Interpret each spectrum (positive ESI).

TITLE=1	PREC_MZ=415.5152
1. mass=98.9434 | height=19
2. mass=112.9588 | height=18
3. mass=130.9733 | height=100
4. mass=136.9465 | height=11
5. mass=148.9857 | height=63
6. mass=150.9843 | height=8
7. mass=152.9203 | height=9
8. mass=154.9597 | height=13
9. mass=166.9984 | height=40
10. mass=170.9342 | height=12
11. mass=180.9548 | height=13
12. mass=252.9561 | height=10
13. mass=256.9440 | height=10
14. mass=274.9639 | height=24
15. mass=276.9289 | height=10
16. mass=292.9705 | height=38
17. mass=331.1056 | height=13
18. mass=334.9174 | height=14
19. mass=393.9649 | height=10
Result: Likely inorganic or metal-containing ion. Confidence 0.80. Retention time: 7 s.

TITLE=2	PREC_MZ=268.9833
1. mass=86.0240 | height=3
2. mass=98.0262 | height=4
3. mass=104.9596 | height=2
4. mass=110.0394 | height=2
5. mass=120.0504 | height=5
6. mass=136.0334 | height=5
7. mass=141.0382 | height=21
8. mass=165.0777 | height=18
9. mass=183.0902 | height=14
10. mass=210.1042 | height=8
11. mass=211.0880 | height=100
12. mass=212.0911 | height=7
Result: Likely inorganic or metal-containing ion. A better scan would help confirm this. Confidence 0.65. Retention time: 12 s.

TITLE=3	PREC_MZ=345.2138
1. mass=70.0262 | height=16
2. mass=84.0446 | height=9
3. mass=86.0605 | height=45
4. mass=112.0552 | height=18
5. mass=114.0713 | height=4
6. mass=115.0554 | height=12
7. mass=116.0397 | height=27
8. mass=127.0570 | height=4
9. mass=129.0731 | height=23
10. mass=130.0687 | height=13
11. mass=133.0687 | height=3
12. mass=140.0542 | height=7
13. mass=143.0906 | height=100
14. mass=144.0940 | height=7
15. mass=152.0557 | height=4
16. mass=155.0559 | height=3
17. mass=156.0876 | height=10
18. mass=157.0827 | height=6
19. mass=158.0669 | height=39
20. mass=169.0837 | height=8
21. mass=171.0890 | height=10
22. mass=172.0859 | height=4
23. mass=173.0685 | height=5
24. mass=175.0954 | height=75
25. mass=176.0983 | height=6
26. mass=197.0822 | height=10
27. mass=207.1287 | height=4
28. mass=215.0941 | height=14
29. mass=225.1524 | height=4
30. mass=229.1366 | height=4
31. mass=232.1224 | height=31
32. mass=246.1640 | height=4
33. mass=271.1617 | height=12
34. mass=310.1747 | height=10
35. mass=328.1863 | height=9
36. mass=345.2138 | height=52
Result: By mass alone: 86.0605 C4H8NO+, 84.0446 C4H6NO+. Retention time: 18 s.

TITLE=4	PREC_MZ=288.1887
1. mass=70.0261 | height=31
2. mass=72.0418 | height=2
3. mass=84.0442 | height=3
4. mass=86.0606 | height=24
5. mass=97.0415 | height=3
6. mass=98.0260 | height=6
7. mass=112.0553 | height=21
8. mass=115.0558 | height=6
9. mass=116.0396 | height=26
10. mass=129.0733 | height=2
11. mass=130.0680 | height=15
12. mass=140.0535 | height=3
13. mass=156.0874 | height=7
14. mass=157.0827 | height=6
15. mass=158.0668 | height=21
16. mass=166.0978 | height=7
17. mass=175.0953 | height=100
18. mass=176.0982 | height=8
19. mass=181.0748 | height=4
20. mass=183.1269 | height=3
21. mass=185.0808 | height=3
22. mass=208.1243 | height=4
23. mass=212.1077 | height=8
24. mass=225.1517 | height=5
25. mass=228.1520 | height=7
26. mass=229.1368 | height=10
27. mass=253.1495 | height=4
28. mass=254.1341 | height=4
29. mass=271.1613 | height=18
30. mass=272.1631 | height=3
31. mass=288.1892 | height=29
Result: Neutral losses: NH3 to 271.1613. By mass alone: 86.0606 C4H8NO+. Retention time: 15 s.

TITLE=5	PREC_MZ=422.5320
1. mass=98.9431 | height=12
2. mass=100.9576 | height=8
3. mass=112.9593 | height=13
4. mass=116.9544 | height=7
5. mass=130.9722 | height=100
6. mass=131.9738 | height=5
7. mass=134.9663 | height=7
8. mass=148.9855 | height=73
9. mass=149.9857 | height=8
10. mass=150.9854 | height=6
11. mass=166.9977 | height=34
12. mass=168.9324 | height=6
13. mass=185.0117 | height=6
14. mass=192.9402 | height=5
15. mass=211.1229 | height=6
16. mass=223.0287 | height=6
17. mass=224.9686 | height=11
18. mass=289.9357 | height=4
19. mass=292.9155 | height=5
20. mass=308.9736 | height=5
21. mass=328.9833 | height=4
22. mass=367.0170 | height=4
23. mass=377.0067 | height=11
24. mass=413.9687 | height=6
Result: Likely inorganic or metal-containing ion. Confidence 0.80. Retention time: 2 s.

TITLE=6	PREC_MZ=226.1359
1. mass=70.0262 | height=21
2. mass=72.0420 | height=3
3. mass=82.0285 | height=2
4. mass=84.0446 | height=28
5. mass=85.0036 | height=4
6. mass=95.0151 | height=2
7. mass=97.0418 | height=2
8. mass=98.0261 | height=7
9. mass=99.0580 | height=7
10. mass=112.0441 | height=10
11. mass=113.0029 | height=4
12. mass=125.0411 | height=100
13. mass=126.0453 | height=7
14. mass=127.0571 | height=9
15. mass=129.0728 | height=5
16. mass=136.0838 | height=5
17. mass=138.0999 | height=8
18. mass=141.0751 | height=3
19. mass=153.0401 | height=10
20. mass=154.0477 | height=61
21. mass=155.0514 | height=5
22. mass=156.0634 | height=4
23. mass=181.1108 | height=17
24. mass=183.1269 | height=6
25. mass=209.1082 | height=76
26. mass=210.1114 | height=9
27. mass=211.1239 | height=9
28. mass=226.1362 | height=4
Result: Neutral losses: NH3 to 209.1082. Retention time: 18 s.

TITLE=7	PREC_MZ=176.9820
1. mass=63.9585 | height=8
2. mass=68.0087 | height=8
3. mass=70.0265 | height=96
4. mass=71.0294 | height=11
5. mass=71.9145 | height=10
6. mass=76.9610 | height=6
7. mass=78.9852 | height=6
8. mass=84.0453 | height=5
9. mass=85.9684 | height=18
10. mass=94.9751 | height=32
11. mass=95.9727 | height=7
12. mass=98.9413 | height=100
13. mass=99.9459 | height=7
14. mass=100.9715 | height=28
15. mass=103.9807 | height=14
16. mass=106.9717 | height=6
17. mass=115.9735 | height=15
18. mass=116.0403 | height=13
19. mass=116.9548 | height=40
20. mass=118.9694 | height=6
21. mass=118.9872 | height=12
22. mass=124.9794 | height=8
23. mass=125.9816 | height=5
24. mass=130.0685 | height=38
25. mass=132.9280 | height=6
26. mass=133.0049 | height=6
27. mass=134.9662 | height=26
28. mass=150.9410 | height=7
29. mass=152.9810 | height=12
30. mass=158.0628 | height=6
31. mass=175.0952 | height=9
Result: Likely inorganic or metal-containing ion. Confidence 0.80. Retention time: 10 s.

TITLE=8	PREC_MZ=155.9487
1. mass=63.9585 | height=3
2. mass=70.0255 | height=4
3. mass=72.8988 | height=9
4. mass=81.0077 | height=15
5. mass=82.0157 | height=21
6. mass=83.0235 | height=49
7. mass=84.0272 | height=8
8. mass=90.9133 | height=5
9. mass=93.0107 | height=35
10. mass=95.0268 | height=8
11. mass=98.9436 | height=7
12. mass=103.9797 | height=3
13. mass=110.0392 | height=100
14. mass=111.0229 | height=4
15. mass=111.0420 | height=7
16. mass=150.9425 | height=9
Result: Likely inorganic or metal-containing ion. A better scan would help confirm this. Confidence 0.65. Retention time: 11 s.

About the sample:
Sample origin: Paenibacillus
Acquired on: impact HD
Study design: Paenibacillus cultures were grown in nutrient broth or BHI medium supplemented with coffee extracts or other additives (S1, S2) at several doses. Cultures were sampled at 48 h and 96 h to see how additives change the metabolome.
Time: 48 h
Material: bacterial culture extract
Medium: BHI
Data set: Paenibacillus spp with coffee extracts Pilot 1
Keywords: Paenibacillus, Coffee
Repository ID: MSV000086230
